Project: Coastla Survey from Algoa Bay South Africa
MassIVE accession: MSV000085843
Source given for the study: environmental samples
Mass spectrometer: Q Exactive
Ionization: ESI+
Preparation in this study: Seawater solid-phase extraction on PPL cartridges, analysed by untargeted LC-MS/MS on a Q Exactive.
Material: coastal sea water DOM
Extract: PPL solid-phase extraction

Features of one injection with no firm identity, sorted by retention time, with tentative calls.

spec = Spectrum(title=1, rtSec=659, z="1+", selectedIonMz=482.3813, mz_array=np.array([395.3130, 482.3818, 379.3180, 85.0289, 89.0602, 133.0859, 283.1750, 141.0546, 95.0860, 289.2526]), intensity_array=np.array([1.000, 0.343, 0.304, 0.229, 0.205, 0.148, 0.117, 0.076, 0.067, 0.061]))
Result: Low-mass fragments fit 141.0546 C7H9O3+, 95.0860 C7H11+, 89.0602 C4H9O2+, 85.0289 C4H5O2+.

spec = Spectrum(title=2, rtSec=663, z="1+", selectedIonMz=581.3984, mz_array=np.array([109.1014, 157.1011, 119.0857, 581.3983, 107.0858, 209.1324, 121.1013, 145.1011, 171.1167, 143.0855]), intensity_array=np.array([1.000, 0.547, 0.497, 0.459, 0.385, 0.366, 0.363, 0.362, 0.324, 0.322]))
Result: C40H53O3+; most likely C40H52O3 as [M+H]+. No structure assigned.
Peak formulas, by exact mass: 581.3983 C40H53O3+ (precursor); 209.1324 C16H17+; 171.1167 C13H15+; 157.1011 C12H13+; 145.1011 C11H13+; 143.0855 C11H11+; 119.0857 C9H11+; 109.1014 C8H13+; 107.0858 C8H11+

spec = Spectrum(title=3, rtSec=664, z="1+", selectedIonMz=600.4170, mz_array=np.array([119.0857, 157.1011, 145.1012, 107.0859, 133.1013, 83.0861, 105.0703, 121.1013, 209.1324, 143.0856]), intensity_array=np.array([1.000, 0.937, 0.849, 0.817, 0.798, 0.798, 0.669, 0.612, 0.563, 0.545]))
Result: Low-mass fragments fit 157.1011 C12H13+, 145.1012 C11H13+, 143.0856 C11H11+, 119.0857 C9H11+, 107.0859 C8H11+, 105.0703 C8H9+, 83.0861 C6H11+.

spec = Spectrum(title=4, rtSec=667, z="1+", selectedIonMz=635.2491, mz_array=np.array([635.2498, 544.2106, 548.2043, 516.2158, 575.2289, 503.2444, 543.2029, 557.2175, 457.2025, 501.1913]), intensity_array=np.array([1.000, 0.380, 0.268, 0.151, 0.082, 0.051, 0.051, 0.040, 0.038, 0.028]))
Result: Losses from the precursor: C2H4O2 to 575.2289. Formula candidates: C30H44NaO11S+ (97% of fragment height).

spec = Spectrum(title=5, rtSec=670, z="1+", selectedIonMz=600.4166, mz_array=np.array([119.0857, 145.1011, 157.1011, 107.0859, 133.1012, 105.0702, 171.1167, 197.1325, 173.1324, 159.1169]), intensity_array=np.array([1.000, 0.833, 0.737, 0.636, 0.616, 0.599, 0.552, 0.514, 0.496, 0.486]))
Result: Low-mass fragments fit 173.1324 C13H17+, 171.1167 C13H15+, 159.1169 C12H15+, 157.1011 C12H13+, 145.1011 C11H13+, 119.0857 C9H11+, 107.0859 C8H11+, 105.0702 C8H9+. Formula candidates: C36H59NO4P+ (100% of fragment height).

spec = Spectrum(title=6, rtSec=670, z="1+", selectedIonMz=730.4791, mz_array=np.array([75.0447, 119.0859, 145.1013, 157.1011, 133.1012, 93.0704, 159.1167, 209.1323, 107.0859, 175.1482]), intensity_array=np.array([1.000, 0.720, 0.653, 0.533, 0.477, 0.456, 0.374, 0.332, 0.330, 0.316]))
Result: Low-mass fragments fit 159.1167 C12H15+, 157.1011 C12H13+, 145.1013 C11H13+, 119.0859 C9H11+, 107.0859 C8H11+, 93.0704 C7H9+, 75.0447 C3H7O2+. Formula candidates: C42H69NO7P+ (100% of fragment height).

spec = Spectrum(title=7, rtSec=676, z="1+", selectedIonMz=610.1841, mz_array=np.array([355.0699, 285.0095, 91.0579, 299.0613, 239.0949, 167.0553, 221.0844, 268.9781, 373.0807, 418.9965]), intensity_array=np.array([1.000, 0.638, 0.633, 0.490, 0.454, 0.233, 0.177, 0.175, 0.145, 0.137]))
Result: Reads as siloxane background ion.

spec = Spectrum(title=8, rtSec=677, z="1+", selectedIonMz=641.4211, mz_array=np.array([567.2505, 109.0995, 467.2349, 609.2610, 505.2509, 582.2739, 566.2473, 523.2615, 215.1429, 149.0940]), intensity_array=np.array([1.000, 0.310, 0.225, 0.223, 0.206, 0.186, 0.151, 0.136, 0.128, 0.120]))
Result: Ion formula C42H57O5+; adduct and structure open. This scan alone may not settle the call. Some main peaks are unassigned, so the spectrum may be mixed.

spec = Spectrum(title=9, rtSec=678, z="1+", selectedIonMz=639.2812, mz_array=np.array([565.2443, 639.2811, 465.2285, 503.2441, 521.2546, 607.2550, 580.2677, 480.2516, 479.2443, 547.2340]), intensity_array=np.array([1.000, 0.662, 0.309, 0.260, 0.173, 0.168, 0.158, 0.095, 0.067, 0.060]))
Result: Best ion formula, uncertain: C36H39N4O7+.
Peak formulas, by exact mass: 639.2811 C36H39N4O7+ (precursor); 607.2550 C35H35N4O6+ loss of CH4O; 580.2677 C34H36N4O5+•; 565.2443 C33H33N4O5+ loss of C3H6O2; 547.2340 C33H31N4O4+ loss of C3H8O3

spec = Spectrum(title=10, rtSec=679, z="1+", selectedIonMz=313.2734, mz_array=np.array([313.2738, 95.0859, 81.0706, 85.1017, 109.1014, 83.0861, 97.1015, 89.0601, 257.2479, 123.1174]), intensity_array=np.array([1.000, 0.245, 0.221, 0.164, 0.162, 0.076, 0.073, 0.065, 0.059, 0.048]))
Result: Likely the lipid MG 16:0 (C19H38O4, [M+H-H2O]+).
Peak formulas, by exact mass: 313.2738 C19H37O3+ (precursor); 257.2479 C16H33O2+ loss of C3H4O; 123.1174 C9H15+ loss of C10H22O3; 109.1014 C8H13+; 97.1015 C7H13+; 95.0859 C7H11+; 85.1017 C6H13+; 83.0861 C6H11+; 81.0706 C6H9+

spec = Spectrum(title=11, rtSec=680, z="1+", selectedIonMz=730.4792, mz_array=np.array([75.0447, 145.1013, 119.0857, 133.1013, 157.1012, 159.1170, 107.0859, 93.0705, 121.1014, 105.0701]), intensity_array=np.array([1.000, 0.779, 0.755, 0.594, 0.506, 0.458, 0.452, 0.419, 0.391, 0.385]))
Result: Low-mass fragments fit 159.1170 C12H15+, 157.1012 C12H13+, 145.1013 C11H13+, 119.0857 C9H11+, 107.0859 C8H11+, 105.0701 C8H9+, 93.0705 C7H9+.

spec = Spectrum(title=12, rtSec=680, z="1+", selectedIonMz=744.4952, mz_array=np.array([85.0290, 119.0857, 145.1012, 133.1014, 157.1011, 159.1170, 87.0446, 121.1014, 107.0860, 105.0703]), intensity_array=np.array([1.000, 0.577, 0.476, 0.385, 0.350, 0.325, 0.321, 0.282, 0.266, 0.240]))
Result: Formula candidates: C43H71NO7P+ (100% of fragment height). Top candidate: [M+H]+ of C43H70NO7P. Under C43H71NO7P+: fragment formulas: 159.1170 C12H15+, 157.1011 C12H13+, 145.1012 C11H13+, 119.0857 C9H11+, 107.0860 C8H11+, 105.0703 C8H9+, 87.0446 C4H7O2+, 85.0290 C4H5O2+.

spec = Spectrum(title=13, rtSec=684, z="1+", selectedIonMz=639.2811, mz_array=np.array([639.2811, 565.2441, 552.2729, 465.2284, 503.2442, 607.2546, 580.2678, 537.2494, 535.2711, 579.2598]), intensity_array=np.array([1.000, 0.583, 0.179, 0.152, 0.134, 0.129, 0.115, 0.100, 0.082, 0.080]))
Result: Best ion formula, uncertain: C36H39N4O7+.
Peak formulas, by exact mass: 639.2811 C36H39N4O7+ (precursor); 607.2546 C35H35N4O6+ loss of CH4O; 580.2678 C34H36N4O5+•; 579.2598 C34H35N4O5+ loss of C2H4O2; 565.2441 C33H33N4O5+ loss of C3H6O2; 537.2494 C32H33N4O4+ loss of C4H6O3

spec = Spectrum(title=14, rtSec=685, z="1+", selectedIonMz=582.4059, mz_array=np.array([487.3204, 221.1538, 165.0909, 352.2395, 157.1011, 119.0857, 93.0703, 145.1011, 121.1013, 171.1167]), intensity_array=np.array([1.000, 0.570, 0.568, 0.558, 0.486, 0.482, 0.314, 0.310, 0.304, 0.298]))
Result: Low-mass fragments fit 171.1167 C13H15+, 157.1011 C12H13+, 145.1011 C11H13+, 119.0857 C9H11+, 93.0703 C7H9+.

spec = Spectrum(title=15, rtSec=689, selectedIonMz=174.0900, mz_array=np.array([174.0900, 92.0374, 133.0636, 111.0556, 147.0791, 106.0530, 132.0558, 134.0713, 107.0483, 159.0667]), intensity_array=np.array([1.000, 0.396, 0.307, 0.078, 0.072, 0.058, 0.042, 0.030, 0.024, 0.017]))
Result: Losses from the precursor: HCN to 147.0791. Low-mass fragments fit 134.0713 C7H8N3+, 132.0558 C7H6N3+.

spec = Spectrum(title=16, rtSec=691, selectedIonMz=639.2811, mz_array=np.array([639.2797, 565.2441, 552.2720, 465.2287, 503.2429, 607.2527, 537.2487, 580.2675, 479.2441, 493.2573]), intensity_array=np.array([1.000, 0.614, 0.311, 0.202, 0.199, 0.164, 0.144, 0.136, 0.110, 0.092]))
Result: Best ion formula, uncertain: C36H39N4O7+.
Peak formulas, by exact mass: 639.2797 C36H39N4O7+ (precursor); 580.2675 C34H36N4O5+•; 565.2441 C33H33N4O5+ loss of C3H6O2; 537.2487 C29H35N3O7+•; 503.2429 C31H35O6+ loss of C5H4N4O; 493.2573 C28H35N3O5+•

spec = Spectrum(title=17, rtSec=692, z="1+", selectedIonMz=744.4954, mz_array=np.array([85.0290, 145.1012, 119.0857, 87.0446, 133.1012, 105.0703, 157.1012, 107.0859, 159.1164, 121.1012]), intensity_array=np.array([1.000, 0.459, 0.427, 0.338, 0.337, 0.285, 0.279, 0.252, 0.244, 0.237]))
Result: Low-mass fragments fit 157.1012 C12H13+, 145.1012 C11H13+, 119.0857 C9H11+, 107.0859 C8H11+, 105.0703 C8H9+, 87.0446 C4H7O2+, 85.0290 C4H5O2+.

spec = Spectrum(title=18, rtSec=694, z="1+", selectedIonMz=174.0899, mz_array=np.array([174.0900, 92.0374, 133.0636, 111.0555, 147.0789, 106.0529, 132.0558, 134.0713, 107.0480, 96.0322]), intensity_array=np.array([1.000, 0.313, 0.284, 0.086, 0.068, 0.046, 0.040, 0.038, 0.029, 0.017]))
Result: Losses from the precursor: HCN to 147.0789. Low-mass fragments fit 134.0713 C7H8N3+, 132.0558 C7H6N3+.

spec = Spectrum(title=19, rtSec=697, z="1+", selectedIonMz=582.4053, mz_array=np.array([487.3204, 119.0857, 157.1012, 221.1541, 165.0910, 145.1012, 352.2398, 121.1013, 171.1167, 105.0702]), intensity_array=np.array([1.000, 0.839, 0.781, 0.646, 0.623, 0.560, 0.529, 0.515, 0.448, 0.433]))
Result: Low-mass fragments fit 171.1167 C13H15+, 157.1012 C12H13+, 145.1012 C11H13+, 119.0857 C9H11+, 105.0702 C8H9+.

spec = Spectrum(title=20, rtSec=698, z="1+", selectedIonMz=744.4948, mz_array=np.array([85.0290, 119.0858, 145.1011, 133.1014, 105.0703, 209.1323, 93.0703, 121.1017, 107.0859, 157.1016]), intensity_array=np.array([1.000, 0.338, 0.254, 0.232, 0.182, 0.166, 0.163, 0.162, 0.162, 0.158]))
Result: Low-mass fragments fit 157.1016 C12H13+, 145.1011 C11H13+, 119.0858 C9H11+, 107.0859 C8H11+, 105.0703 C8H9+, 93.0703 C7H9+, 85.0290 C4H5O2+. Formula candidates: C43H71NO7P+ (100% of fragment height).

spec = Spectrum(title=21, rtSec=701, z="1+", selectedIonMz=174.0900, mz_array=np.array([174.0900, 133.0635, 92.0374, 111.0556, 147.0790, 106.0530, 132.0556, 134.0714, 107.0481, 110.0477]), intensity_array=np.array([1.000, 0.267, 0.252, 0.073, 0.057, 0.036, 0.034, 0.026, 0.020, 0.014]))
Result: Losses from the precursor: HCN to 147.0790. Low-mass fragments fit 134.0714 C7H8N3+, 132.0556 C7H6N3+.

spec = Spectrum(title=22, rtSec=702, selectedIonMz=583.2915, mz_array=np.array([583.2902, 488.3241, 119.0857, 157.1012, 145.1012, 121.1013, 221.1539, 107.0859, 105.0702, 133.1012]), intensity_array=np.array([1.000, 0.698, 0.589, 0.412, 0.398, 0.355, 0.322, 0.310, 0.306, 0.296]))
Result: Low-mass fragments fit 157.1012 C12H13+, 145.1012 C11H13+, 119.0857 C9H11+, 107.0859 C8H11+, 105.0702 C8H9+.

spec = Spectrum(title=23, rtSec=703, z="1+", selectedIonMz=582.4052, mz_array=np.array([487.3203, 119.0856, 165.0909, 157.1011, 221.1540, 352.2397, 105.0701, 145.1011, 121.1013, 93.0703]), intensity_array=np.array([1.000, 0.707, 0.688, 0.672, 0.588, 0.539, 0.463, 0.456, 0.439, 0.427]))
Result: Low-mass fragments fit 157.1011 C12H13+, 145.1011 C11H13+, 119.0856 C9H11+, 105.0701 C8H9+, 93.0703 C7H9+.

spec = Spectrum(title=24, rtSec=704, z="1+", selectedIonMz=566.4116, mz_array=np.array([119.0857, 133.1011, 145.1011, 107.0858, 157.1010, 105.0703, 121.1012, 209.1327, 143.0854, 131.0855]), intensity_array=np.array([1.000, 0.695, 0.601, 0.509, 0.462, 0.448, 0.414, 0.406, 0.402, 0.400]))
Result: Low-mass fragments fit 157.1010 C12H13+, 145.1011 C11H13+, 143.0854 C11H11+, 131.0855 C10H11+, 119.0857 C9H11+, 107.0858 C8H11+, 105.0703 C8H9+.

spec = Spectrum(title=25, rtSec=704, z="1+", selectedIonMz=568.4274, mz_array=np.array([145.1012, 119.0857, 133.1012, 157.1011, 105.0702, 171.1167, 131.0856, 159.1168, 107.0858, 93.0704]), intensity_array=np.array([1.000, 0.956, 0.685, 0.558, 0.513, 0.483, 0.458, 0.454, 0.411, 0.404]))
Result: Low-mass fragments fit 171.1167 C13H15+, 159.1168 C12H15+, 157.1011 C12H13+, 145.1012 C11H13+, 131.0856 C10H11+, 119.0857 C9H11+, 107.0858 C8H11+, 105.0702 C8H9+, 93.0704 C7H9+. Formula candidates: C36H59NO2P+ (100% of fragment height).

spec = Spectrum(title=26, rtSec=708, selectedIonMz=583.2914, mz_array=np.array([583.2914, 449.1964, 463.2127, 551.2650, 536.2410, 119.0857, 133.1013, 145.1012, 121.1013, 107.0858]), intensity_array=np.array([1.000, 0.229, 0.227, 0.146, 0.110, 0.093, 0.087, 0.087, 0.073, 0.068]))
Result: Best ion formula, uncertain: C34H39N4O5+.
Peak formulas, by exact mass: 583.2914 C34H39N4O5+ (precursor); 551.2650 C33H35N4O4+ loss of CH4O; 536.2410 C32H32N4O4+•; 463.2127 C29H27N4O2+ loss of C5H12O3; 449.1964 C25H27N3O5+•; 145.1012 C11H13+; 119.0857 C9H11+; 107.0858 C8H11+

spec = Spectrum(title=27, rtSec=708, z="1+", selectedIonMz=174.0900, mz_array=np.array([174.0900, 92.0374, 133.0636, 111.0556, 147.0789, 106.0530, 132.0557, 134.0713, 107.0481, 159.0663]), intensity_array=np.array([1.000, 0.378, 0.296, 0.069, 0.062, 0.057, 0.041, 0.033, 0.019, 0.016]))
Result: Losses from the precursor: HCN to 147.0789. Low-mass fragments fit 134.0713 C7H8N3+, 132.0557 C7H6N3+.

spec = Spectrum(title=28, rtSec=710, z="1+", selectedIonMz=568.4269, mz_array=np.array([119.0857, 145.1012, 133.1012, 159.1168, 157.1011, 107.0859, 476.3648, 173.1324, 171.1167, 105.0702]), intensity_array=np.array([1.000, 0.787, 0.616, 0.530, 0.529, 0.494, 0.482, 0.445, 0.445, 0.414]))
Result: Low-mass fragments fit 173.1324 C13H17+, 171.1167 C13H15+, 159.1168 C12H15+, 157.1011 C12H13+, 145.1012 C11H13+, 119.0857 C9H11+, 107.0859 C8H11+, 105.0702 C8H9+. Formula candidates: C36H59NO2P+ (100% of fragment height).

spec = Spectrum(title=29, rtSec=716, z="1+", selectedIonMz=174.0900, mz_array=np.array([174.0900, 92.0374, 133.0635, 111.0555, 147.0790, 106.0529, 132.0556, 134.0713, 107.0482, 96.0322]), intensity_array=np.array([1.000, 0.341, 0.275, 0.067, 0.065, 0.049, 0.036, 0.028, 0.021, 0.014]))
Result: Losses from the precursor: HCN to 147.0790. Low-mass fragments fit 134.0713 C7H8N3+, 132.0556 C7H6N3+.

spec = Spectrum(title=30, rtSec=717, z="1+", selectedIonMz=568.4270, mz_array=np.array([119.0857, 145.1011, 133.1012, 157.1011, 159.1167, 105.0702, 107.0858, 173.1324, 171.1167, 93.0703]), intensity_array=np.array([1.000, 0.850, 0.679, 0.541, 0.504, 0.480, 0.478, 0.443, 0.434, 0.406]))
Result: Low-mass fragments fit 173.1324 C13H17+, 171.1167 C13H15+, 159.1167 C12H15+, 157.1011 C12H13+, 145.1011 C11H13+, 119.0857 C9H11+, 107.0858 C8H11+, 105.0702 C8H9+, 93.0703 C7H9+. Formula candidates: C36H59NO2P+ (100% of fragment height).

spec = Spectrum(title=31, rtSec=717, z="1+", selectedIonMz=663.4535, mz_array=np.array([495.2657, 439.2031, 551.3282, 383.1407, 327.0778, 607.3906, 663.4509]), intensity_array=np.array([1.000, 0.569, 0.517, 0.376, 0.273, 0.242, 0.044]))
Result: Likely Tris(2,4-di-tert-butylphenyl)phosphate, CC(C)(C)c1ccc(OP(=O)(Oc2ccc(C(C)(C)C)cc2C(C)(C)C)Oc2ccc(C(C)(C)C)cc2C(C)(C)C)c(C(C)(C)C)c1 (C42H63O4P, [M+H]+).
Peak formulas, by exact mass: 663.4509 C42H64O4P+ (precursor); 607.3906 C38H56O4P+ loss of C4H8; 551.3282 C34H48O4P+ loss of C8H16; 495.2657 C30H40O4P+ loss of C12H24; 439.2031 C26H32O4P+; 383.1407 C22H24O4P+; 327.0778 C18H16O4P+
Chance of each structure for C42H63O4P [M+H]+: Tris(2,4-di-tert-butylphenyl)phosphate, CC(C)(C)c1ccc(OP(=O)(Oc2ccc(C(C)(C)C)cc2C(C)(C)C)Oc2ccc(C(C)(C)C)cc2C(C)(C)C)c(C(C)(C)C)c1, p=0.77; tris(3,5-ditert-butylphenyl) phosphate, CC(C)(C)c1cc(OP(=O)(Oc2cc(C(C)(C)C)cc(C(C)(C)C)c2)Oc2cc(C(C)(C)C)cc(C(C)(C)C)c2)cc(C(C)(C)C)c1, p=0.04; other, p=0.19

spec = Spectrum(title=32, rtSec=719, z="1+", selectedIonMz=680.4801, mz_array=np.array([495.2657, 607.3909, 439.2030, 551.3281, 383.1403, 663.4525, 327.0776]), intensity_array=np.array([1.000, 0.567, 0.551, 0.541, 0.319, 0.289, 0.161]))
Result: Likely Tris(2,4-di-tert-butylphenyl)phosphate, CC(C)(C)c1ccc(OP(=O)(Oc2ccc(C(C)(C)C)cc2C(C)(C)C)Oc2ccc(C(C)(C)C)cc2C(C)(C)C)c(C(C)(C)C)c1 (C42H63O4P, [M+NH4]+). Likely class: Organic phosphoric acids and derivatives.
Peak formulas, by exact mass: 607.3909 C38H56O4P+ loss of C4H11N; 551.3281 C34H48O4P+ loss of C8H19N; 495.2657 C30H40O4P+ loss of C12H27N; 439.2030 C26H32O4P+; 383.1403 C22H24O4P+; 327.0776 C18H16O4P+
Chance of each structure for C42H63O4P [M+NH4]+: Tris(2,4-di-tert-butylphenyl)phosphate, CC(C)(C)c1ccc(OP(=O)(Oc2ccc(C(C)(C)C)cc2C(C)(C)C)Oc2ccc(C(C)(C)C)cc2C(C)(C)C)c(C(C)(C)C)c1, p=0.84; other, p=0.16

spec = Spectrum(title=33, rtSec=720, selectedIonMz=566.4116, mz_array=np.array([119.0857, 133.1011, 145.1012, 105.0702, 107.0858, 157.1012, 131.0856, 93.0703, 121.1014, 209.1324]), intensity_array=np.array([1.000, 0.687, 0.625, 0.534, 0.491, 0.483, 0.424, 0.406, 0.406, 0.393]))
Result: Low-mass fragments fit 157.1012 C12H13+, 145.1012 C11H13+, 131.0856 C10H11+, 119.0857 C9H11+, 107.0858 C8H11+, 105.0702 C8H9+, 93.0703 C7H9+. Formula candidates: C36H57NO2P+ (96% of fragment height).

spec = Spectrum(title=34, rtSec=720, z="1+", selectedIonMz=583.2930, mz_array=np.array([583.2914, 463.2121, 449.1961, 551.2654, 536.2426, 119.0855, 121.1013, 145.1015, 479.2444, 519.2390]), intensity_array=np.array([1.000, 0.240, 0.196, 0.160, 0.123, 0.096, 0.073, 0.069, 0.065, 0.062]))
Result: Best ion formula, uncertain: C34H39N4O5+.
Peak formulas, by exact mass: 583.2914 C34H39N4O5+ (precursor); 551.2654 C33H35N4O4+ loss of CH4O; 519.2390 C32H31N4O3+ loss of C2H8O2; 479.2444 C30H31N4O2+ loss of C4H8O3; 463.2121 C29H27N4O2+ loss of C5H12O3; 449.1961 C25H27N3O5+•; 145.1015 C11H13+; 119.0855 C9H11+
